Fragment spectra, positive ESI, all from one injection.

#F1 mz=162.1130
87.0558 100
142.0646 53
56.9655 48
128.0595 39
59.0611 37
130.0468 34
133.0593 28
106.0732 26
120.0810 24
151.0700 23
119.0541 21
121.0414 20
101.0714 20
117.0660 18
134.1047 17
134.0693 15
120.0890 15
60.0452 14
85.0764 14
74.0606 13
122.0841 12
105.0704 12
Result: Ion formula probably C7H16NO3+. This scan alone may not settle the call. Some main peaks are unassigned, so the spectrum may be mixed. Observed at 165 s.

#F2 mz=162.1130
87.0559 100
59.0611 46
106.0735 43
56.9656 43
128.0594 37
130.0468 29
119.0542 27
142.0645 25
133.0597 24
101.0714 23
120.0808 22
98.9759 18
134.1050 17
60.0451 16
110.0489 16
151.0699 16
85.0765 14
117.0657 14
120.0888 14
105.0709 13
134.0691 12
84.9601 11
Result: Ion formula probably C7H16NO3+. This scan alone may not settle the call. Some main peaks are unassigned, so the spectrum may be mixed. Observed at 165 s.

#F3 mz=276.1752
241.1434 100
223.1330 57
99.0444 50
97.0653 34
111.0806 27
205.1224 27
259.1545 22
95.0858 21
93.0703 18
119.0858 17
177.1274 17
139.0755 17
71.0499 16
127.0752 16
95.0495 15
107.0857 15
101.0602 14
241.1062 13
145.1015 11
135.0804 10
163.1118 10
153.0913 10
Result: By mass alone: 145.1015 C11H13+, 119.0858 C9H11+, 95.0858 C7H11+, 93.0703 C7H9+, 71.0499 C4H7O+. No confident formula. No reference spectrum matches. Observed at 165 s.

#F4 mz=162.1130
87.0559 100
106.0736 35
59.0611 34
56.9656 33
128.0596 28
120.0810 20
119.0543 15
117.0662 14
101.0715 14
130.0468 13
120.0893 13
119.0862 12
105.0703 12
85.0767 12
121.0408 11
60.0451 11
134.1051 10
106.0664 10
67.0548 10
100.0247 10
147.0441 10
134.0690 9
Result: Ion formula probably C7H16NO3+. This scan alone may not settle the call. Some main peaks are unassigned, so the spectrum may be mixed. Observed at 167 s.

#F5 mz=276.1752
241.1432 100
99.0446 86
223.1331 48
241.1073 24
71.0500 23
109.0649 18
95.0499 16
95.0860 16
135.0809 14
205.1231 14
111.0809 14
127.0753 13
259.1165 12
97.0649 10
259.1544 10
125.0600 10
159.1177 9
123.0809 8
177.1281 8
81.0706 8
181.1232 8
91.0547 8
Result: By mass alone: 159.1177 C12H15+, 95.0860 C7H11+, 91.0547 C7H7+, 81.0706 C6H9+, 71.0500 C4H7O+. No confident formula. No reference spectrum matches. Observed at 166 s.

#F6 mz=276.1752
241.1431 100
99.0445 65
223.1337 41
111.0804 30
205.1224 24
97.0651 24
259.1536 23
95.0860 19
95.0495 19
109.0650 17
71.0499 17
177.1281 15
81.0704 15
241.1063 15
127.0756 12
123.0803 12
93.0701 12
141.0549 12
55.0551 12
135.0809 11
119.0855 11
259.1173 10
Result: By mass alone: 119.0855 C9H11+, 95.0860 C7H11+, 93.0701 C7H9+, 81.0704 C6H9+, 71.0499 C4H7O+, 55.0551 C4H7+. No confident formula. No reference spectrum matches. Observed at 165 s.

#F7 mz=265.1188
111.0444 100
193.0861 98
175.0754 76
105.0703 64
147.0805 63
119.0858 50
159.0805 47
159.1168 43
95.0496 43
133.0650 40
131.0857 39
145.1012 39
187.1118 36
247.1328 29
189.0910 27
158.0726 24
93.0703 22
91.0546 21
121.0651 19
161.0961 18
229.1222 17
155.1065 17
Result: [M+H]+ of C13H16N2O4, probably Phenylacetylglutamine, NC(=O)CCC(NC(=O)Cc1ccccc1)C(=O)O. This scan alone may not settle the call. Observed at 166 s.
Peak formulas, by exact mass: 91.0546 C7H7+ benzyl/tropylium; 93.0703 C7H9+ (C6H8N2O4 lost); 95.0496 C6H7O+ (C7H10N2O3 lost); 105.0703 C8H9+ (C5H8N2O4 lost); 111.0444 C6H7O2+ (C7H10N2O2 lost); 119.0858 C9H11+ (C4H6N2O4 lost); 121.0651 C8H9O+ (C5H8N2O3 lost); 131.0857 C10H11+ (C3H6N2O4 lost); 133.0650 C9H9O+ (C4H8N2O3 lost); 145.1012 C11H13+ (C2H4N2O4 lost); 147.0805 C10H11O+ (C3H6N2O3 lost); 155.1065 C9H15O2+ (C4H2N2O2 lost); 158.0726 C11H10O+•; 159.0805 C11H11O+ (C2H6N2O3 lost); 159.1168 C12H15+ (CH2N2O4 lost); 161.0961 C11H13O+ (C2H4N2O3 lost); 175.0754 C11H11O2+ (C2H6N2O2 lost); 189.0910 C12H13O2+ (CH4N2O2 lost); 193.0861 C11H13O3+ (C2H4N2O lost)
Chance of each structure for C13H16N2O4 [M+H]+: 72% Phenylacetylglutamine, NC(=O)CCC(NC(=O)Cc1ccccc1)C(=O)O; 28% none of these

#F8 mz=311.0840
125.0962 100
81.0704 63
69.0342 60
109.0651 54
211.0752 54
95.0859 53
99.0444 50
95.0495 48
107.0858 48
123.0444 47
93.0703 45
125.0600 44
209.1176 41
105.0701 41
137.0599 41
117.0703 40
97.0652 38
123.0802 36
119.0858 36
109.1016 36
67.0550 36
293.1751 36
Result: Candidate ion formulas, none certain: C18H16O3P+, score 0.52; C19H16ClO2+, score 0.43. Top candidate: [M+H]+ of C18H15O3P. Assuming C18H16O3P+: peaks explained: 119.0858 C9H11+, 117.0703 C9H9+, 107.0858 C8H11+, 105.0701 C8H9+, 93.0703 C7H9+, 81.0704 C6H9+, 67.0550 C5H7+. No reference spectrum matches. Observed at 165 s.

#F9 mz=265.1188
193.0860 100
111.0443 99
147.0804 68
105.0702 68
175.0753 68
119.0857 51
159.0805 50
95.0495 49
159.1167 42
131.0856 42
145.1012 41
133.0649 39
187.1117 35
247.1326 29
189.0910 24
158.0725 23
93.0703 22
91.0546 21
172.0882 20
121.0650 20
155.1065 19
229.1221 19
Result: [M+H]+ of C13H16N2O4, probably Phenylacetylglutamine, NC(=O)CCC(NC(=O)Cc1ccccc1)C(=O)O. This scan alone may not settle the call. Observed at 165 s.
Peak formulas, by exact mass: 91.0546 C7H7+ benzyl/tropylium; 93.0703 C7H9+ (C6H8N2O4 lost); 95.0495 C6H7O+ (C7H10N2O3 lost); 105.0702 C8H9+ (C5H8N2O4 lost); 111.0443 C6H7O2+ (C7H10N2O2 lost); 119.0857 C9H11+ (C4H6N2O4 lost); 121.0650 C8H9O+ (C5H8N2O3 lost); 131.0856 C10H11+ (C3H6N2O4 lost); 133.0649 C9H9O+ (C4H8N2O3 lost); 145.1012 C11H13+ (C2H4N2O4 lost); 147.0804 C10H11O+ (C3H6N2O3 lost); 155.1065 C9H15O2+ (C4H2N2O2 lost); 158.0725 C11H10O+•; 159.0805 C11H11O+ (C2H6N2O3 lost); 159.1167 C12H15+ (CH2N2O4 lost); 172.0882 C12H12O+•; 175.0753 C11H11O2+ (C2H6N2O2 lost); 189.0910 C12H13O2+ (CH4N2O2 lost); 193.0860 C11H13O3+ (C2H4N2O lost)
Chance of each structure for C13H16N2O4 [M+H]+: 72% Phenylacetylglutamine, NC(=O)CCC(NC(=O)Cc1ccccc1)C(=O)O; 28% none of these

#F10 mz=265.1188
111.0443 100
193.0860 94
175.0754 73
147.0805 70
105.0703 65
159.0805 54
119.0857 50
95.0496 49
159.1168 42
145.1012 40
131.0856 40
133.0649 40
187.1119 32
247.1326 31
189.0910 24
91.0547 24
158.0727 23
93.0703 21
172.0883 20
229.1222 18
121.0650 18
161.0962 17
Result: [M+H]+ of C13H16N2O4, probably Phenylacetylglutamine, NC(=O)CCC(NC(=O)Cc1ccccc1)C(=O)O. This scan alone may not settle the call. Observed at 166 s.
Peak formulas, by exact mass: 91.0547 C7H7+ benzyl/tropylium; 93.0703 C7H9+ (C6H8N2O4 lost); 95.0496 C6H7O+ (C7H10N2O3 lost); 105.0703 C8H9+ (C5H8N2O4 lost); 111.0443 C6H7O2+ (C7H10N2O2 lost); 119.0857 C9H11+ (C4H6N2O4 lost); 121.0650 C8H9O+ (C5H8N2O3 lost); 131.0856 C10H11+ (C3H6N2O4 lost); 133.0649 C9H9O+ (C4H8N2O3 lost); 145.1012 C11H13+ (C2H4N2O4 lost); 147.0805 C10H11O+ (C3H6N2O3 lost); 158.0727 C11H10O+•; 159.0805 C11H11O+ (C2H6N2O3 lost); 159.1168 C12H15+ (CH2N2O4 lost); 161.0962 C11H13O+ (C2H4N2O3 lost); 172.0883 C12H12O+•; 175.0754 C11H11O2+ (C2H6N2O2 lost); 189.0910 C12H13O2+ (CH4N2O2 lost); 193.0860 C11H13O3+ (C2H4N2O lost)
Chance of each structure for C13H16N2O4 [M+H]+: 72% Phenylacetylglutamine, NC(=O)CCC(NC(=O)Cc1ccccc1)C(=O)O; 28% none of these

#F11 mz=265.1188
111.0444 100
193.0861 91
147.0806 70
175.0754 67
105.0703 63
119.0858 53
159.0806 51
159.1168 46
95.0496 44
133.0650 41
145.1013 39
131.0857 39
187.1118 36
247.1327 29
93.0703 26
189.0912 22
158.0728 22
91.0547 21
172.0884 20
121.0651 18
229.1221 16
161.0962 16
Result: [M+H]+ of C13H16N2O4, probably Phenylacetylglutamine, NC(=O)CCC(NC(=O)Cc1ccccc1)C(=O)O. This scan alone may not settle the call. Observed at 167 s.
Peak formulas, by exact mass: 91.0547 C7H7+ benzyl/tropylium; 93.0703 C7H9+ (C6H8N2O4 lost); 95.0496 C6H7O+ (C7H10N2O3 lost); 105.0703 C8H9+ (C5H8N2O4 lost); 111.0444 C6H7O2+ (C7H10N2O2 lost); 119.0858 C9H11+ (C4H6N2O4 lost); 121.0651 C8H9O+ (C5H8N2O3 lost); 131.0857 C10H11+ (C3H6N2O4 lost); 133.0650 C9H9O+ (C4H8N2O3 lost); 145.1013 C11H13+ (C2H4N2O4 lost); 147.0806 C10H11O+ (C3H6N2O3 lost); 158.0728 C11H10O+•; 159.0806 C11H11O+ (C2H6N2O3 lost); 159.1168 C12H15+ (CH2N2O4 lost); 161.0962 C11H13O+ (C2H4N2O3 lost); 172.0884 C12H12O+•; 175.0754 C11H11O2+ (C2H6N2O2 lost); 189.0912 C12H13O2+ (CH4N2O2 lost); 193.0861 C11H13O3+ (C2H4N2O lost)
Chance of each structure for C13H16N2O4 [M+H]+: 72% Phenylacetylglutamine, NC(=O)CCC(NC(=O)Cc1ccccc1)C(=O)O; 28% none of these

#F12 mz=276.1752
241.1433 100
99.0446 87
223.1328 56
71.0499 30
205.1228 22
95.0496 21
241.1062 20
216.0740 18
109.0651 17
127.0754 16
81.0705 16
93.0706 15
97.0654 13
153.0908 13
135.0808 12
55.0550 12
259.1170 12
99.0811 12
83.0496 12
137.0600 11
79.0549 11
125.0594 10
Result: By mass alone: 99.0811 C6H11O+, 97.0654 C6H9O+, 93.0706 C7H9+, 81.0705 C6H9+, 79.0549 C6H7+, 71.0499 C4H7O+, 55.0550 C4H7+. No confident formula. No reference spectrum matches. Observed at 167 s.

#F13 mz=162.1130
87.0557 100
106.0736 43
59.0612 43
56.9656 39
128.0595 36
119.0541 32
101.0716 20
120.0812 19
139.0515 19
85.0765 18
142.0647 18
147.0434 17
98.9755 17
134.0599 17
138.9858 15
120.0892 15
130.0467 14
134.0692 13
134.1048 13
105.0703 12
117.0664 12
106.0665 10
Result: Ion formula probably C7H16NO3+. This scan alone may not settle the call. Some main peaks are unassigned, so the spectrum may be mixed. Observed at 166 s.

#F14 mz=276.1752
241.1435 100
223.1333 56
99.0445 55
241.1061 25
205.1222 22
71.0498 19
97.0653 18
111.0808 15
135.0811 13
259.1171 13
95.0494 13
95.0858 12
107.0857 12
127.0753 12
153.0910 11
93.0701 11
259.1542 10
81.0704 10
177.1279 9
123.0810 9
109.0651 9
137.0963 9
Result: By mass alone: 95.0858 C7H11+, 93.0701 C7H9+, 81.0704 C6H9+, 71.0498 C4H7O+. No confident formula. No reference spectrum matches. Observed at 166 s.

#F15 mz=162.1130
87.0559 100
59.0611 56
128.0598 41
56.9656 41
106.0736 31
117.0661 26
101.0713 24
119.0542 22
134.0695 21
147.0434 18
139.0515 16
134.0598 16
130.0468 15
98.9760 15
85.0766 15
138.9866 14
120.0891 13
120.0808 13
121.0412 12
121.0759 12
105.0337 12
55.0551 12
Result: Ion formula probably C7H16NO3+. This scan alone may not settle the call. Some main peaks are unassigned, so the spectrum may be mixed. Observed at 167 s.

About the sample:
Source given for the study: chemicals
Mass spectrometer: Q Exactive Plus
Study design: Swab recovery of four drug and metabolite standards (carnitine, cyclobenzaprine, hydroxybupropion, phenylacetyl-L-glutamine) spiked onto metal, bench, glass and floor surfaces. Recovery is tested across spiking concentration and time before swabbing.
Dose: 0.01 uM
Material: cyclobenzaprine
Setting: Metal surface
Time: 45 min
Title: Swabbing Project Massive Documents data
